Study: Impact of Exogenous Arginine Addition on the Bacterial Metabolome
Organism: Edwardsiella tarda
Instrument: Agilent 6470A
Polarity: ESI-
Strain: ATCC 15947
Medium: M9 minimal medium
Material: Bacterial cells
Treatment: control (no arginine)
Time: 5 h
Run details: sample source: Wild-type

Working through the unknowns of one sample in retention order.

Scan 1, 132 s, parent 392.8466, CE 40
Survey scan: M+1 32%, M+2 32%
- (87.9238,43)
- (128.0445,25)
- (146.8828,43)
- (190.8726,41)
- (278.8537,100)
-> Likely inorganic or metal-containing ion.

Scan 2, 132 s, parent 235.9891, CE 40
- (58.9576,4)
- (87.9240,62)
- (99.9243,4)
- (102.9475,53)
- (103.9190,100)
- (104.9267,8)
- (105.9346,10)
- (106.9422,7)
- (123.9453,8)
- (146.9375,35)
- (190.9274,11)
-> Likely inorganic or metal-containing ion. The spectrum may be mixed.

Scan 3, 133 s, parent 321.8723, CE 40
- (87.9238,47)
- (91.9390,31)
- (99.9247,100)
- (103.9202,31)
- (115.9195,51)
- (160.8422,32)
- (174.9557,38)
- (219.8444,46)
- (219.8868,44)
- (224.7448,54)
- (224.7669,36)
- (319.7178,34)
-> Likely inorganic or metal-containing ion.

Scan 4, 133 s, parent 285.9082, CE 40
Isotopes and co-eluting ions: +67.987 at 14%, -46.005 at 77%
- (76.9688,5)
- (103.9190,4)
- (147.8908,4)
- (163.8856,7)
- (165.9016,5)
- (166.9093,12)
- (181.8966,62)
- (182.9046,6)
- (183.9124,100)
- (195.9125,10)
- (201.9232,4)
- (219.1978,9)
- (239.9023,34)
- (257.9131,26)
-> Likely inorganic or metal-containing ion.

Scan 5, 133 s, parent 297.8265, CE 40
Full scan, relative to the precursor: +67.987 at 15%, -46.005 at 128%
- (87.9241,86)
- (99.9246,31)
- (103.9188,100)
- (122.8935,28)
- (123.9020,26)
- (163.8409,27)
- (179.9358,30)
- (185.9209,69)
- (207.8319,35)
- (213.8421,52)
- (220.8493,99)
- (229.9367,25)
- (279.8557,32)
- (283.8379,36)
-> Likely inorganic or metal-containing ion.

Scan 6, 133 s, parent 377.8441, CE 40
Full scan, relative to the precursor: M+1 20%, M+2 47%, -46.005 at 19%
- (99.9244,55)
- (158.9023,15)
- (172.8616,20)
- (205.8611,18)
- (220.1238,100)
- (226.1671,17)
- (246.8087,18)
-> Likely inorganic or metal-containing ion.

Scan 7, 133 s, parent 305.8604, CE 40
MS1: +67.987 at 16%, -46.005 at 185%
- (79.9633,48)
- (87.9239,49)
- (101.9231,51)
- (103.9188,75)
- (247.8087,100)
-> Likely inorganic or metal-containing ion.

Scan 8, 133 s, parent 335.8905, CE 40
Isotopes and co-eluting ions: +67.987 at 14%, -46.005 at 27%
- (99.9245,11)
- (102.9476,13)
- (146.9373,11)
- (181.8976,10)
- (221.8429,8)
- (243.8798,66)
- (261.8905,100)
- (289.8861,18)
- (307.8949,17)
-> Likely inorganic or metal-containing ion.

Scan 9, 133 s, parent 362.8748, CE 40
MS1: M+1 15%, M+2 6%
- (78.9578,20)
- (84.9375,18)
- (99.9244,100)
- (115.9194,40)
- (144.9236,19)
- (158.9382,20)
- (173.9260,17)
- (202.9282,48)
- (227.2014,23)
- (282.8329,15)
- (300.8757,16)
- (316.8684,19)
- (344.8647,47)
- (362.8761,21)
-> Likely inorganic or metal-containing ion.

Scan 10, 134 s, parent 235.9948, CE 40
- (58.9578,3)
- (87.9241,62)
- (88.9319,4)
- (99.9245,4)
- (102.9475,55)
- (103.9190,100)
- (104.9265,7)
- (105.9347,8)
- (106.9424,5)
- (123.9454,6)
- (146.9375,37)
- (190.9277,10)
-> Likely inorganic or metal-containing ion. The spectrum may be mixed.

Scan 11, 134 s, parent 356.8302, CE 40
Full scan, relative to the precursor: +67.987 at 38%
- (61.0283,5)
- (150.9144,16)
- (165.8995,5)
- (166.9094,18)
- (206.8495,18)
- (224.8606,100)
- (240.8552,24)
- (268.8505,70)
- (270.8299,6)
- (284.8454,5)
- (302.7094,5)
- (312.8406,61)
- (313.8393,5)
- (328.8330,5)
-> Likely inorganic or metal-containing ion.

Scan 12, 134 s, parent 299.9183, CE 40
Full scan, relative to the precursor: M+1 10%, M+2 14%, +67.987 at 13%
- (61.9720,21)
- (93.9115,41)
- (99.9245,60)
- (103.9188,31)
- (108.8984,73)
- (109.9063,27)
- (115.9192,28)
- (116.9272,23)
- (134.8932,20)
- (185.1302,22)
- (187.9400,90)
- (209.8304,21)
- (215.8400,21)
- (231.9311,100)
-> Likely inorganic or metal-containing ion.

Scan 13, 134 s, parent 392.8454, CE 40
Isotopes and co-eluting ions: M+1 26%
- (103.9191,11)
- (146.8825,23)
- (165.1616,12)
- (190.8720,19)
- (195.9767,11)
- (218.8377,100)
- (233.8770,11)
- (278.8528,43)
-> Likely inorganic or metal-containing ion.

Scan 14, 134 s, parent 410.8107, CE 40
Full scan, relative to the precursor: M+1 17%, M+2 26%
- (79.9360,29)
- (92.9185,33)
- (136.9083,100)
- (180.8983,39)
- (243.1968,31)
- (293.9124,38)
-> Likely inorganic or metal-containing ion.

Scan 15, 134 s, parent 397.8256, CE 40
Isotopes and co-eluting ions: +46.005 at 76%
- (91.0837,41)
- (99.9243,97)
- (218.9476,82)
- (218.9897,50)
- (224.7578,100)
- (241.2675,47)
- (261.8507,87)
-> Likely inorganic or metal-containing ion.
